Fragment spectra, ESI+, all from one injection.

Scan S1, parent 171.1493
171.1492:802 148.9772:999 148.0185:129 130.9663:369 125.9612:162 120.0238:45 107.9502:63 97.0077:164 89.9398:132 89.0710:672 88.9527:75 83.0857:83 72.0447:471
Best ion formula, uncertain: C9H19N2O+. Eluted at 191 s.

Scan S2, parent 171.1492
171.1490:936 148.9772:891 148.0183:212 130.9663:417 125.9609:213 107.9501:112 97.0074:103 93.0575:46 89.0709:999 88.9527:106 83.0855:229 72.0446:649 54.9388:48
Tentatively 3-Cyclohexyl-1,1-dimethylurea, CN(C)C(=O)NC1CCCCC1 (C9H18N2O, [M+H]+). Eluted at 212 s.

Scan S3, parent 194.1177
194.1174:999[precursor] 135.0440:561[C8H7O2+] 112.9783:25 71.9521:77 58.0656:212[C3H8N+]
Tentatively (4-carboxyphenyl)methyl-trimethylazanium, C[N+](C)(C)Cc1ccc(C(=O)O)cc1 (C11H16NO2, [M]+). Confidence 0.58. Eluted at 186 s.
Possible structures for C11H16NO2 [M]+ (probability): (4-carboxyphenyl)methyl-trimethylazanium, C[N+](C)(C)Cc1ccc(C(=O)O)cc1 0.58 | (3-carboxyphenyl)methyl-trimethylazanium, C[N+](C)(C)Cc1cccc(C(=O)O)c1 0.06 | not listed 0.36

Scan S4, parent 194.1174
194.1173:999[precursor] 135.0439:666[C8H7O2+] 107.0491:29[C7H7O+] 71.9520:85 58.0655:202[C3H8N+]
Tentatively (4-carboxyphenyl)methyl-trimethylazanium, C[N+](C)(C)Cc1ccc(C(=O)O)cc1 (C11H16NO2, [M]+). Confidence 0.57. Eluted at 176 s.
Possible structures for C11H16NO2 [M]+ (probability): (4-carboxyphenyl)methyl-trimethylazanium, C[N+](C)(C)Cc1ccc(C(=O)O)cc1 0.57 | (3-carboxyphenyl)methyl-trimethylazanium, C[N+](C)(C)Cc1cccc(C(=O)O)c1 0.06 | not listed 0.37

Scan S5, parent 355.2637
355.2646:999[precursor] 230.7896:47 213.1644:50[C16H21+] 199.1478:106[C15H19+] 187.1480:56[C14H19+] 161.1323:109[C12H17+] 145.1015:69[C11H13+] 109.1010:54[C8H13+] 105.0699:51[C8H9+] 95.0855:53[C7H11+] 81.0702:50[C6H9+] 66.0140:42
The ion is C24H35O2+. A better scan would help confirm this. Confidence 0.94. Eluted at 228 s.
Possible structures for C24H38O4 [M+H-2H2O]+ (probability): Apocholic acid, CC(CCC(=O)O)C1CCC2=C3CCC4CC(O)CCC4(C)C3CC(O)C21C 0.14 | 3a,7k-chenodeoxy-cholic-acid, CC(CCC(=O)O)C1CCC2C3C(=O)CC4CC(O)CCC4(C)C3CCC12C 0.06 | CC(CCC(=O)O)C1CCC2C3CC(=O)C4CC(O)CCC4(C)C3CCC12C 0.05 | 3beta-Hydroxy-11-oxo-5beta-cholan-24-oic Acid, CC(CCC(=O)O)C1CCC2C3CCC4CC(O)CCC4(C)C3C(=O)CC12C 0.04 | not listed 0.71

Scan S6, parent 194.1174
194.1173:999[precursor] 135.0439:639[C8H7O2+] 130.9885:46 71.9520:76 58.0655:205[C3H8N+]
Tentatively (4-carboxyphenyl)methyl-trimethylazanium, C[N+](C)(C)Cc1ccc(C(=O)O)cc1 (C11H16NO2, [M]+). Confidence 0.57. Eluted at 198 s.
Possible structures for C11H16NO2 [M]+ (probability): (4-carboxyphenyl)methyl-trimethylazanium, C[N+](C)(C)Cc1ccc(C(=O)O)cc1 0.57 | (3-carboxyphenyl)methyl-trimethylazanium, C[N+](C)(C)Cc1cccc(C(=O)O)c1 0.06 | not listed 0.37

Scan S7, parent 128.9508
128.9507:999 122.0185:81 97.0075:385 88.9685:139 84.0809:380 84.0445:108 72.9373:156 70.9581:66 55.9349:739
Reads as inorganic or metal-containing ion. Confidence 0.80. Eluted at 175 s.

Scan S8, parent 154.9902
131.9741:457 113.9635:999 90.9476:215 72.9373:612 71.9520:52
Reads as inorganic or metal-containing ion. Confidence 0.80. Eluted at 163 s.

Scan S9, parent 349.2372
349.2368:999[precursor] 313.2142:279 301.2164:98[C20H29O2+] 295.2050:68[C21H27O+] 283.2076:64 267.2087:65 204.8708:55 192.9397:55 171.1163:64[C13H15+] 159.1168:123[C12H15+] 145.1016:66[C11H13+] 143.0852:66[C11H11+] 133.1007:70[C10H13+] 105.0693:55[C8H9+] 93.0702:62[C7H9+] 81.0699:69[C6H9+] 52.0754:52
The ion is C21H33O4+. Confidence 0.98. Eluted at 207 s.
Possible structures for C21H32O4 [M+H]+ (probability): 5beta-dihydrocorticosterone, CC12CC(O)C3C(CCC4CC(=O)CCC43C)C1CCC2C(=O)CO 0.13 | CC(=O)C1CCC2C3C(O)CC4CC(=O)CCC4(C)C3C(O)CC12C 0.08 | 3b,15b,17a-Trihydroxy-pregnenone, CC(=O)C1(O)CC(O)C2C3CC=C4CC(O)CCC4(C)C3CCC21C 0.04 | not listed 0.75

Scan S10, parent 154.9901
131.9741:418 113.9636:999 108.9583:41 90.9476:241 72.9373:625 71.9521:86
Reads as inorganic or metal-containing ion. Confidence 0.80. Eluted at 207 s.

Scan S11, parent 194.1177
194.1174:999[precursor] 136.0476:30 135.0439:546[C8H7O2+] 130.9889:25 71.9520:90 58.0656:228[C3H8N+]
Ion C11H16NO2+, likely [M]+ of C11H16NO2; structure open. Confidence 0.80. Eluted at 219 s.
Possible structures for C11H16NO2 [M]+ (probability): (4-carboxyphenyl)methyl-trimethylazanium, C[N+](C)(C)Cc1ccc(C(=O)O)cc1 0.48 | (3-carboxyphenyl)methyl-trimethylazanium, C[N+](C)(C)Cc1cccc(C(=O)O)c1 0.03 | not listed 0.49

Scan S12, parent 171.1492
171.1491:915[precursor] 148.9771:999 148.8795:48 148.0179:63 143.1175:59[C7H15N2O+] 130.9665:337 130.0080:65 125.9609:271 107.9505:175 97.0075:71 89.9398:80 89.0709:905[C3H9N2O+] 88.9525:49 86.0965:413[C5H12N+] 83.0857:178[C6H11+] 72.0810:75[C4H10N+] 72.0446:646[C3H6NO+]
Best ion formula, uncertain: C9H19N2O+. Confidence 0.86. Eluted at 169 s.

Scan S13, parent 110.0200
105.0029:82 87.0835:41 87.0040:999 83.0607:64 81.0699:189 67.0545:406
Likely magnesium adduct ion: MgC2H4N3O+. A better scan would help confirm this. Confidence 0.90. Eluted at 226 s.

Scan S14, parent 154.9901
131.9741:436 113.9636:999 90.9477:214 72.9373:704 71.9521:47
Reads as inorganic or metal-containing ion. Confidence 0.80. Eluted at 180 s.

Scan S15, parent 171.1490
171.1492:999[precursor] 148.9771:950 148.0188:175 130.9664:345 130.0078:64 125.9609:203 120.0236:80 116.9715:58 116.0409:48 107.9503:101 97.0074:95 89.9398:70 89.0708:974[C3H9N2O+] 88.9527:105 86.0964:49[C5H12N+] 83.0856:210[C6H11+] 72.9371:54 72.0446:735[C3H6NO+]
Tentatively 3-Cyclohexyl-1,1-dimethylurea, CN(C)C(=O)NC1CCCCC1 (C9H18N2O, [M+H]+). Confidence 0.59. Eluted at 202 s.
Possible structures for C9H18N2O [M+H]+ (probability): 3-Cyclohexyl-1,1-dimethylurea, CN(C)C(=O)NC1CCCCC1 0.59 | not listed 0.41

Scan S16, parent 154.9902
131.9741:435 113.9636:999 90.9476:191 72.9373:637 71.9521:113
Reads as inorganic or metal-containing ion. Confidence 0.80. Eluted at 222 s.

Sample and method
Organism: Rattus
Acquired on: Q Exactive
Preparation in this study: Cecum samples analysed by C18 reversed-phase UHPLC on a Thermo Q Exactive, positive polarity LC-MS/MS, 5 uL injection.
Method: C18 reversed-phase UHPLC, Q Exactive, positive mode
Material: cecum
Data set: SEED - Rat Cecum
MassIVE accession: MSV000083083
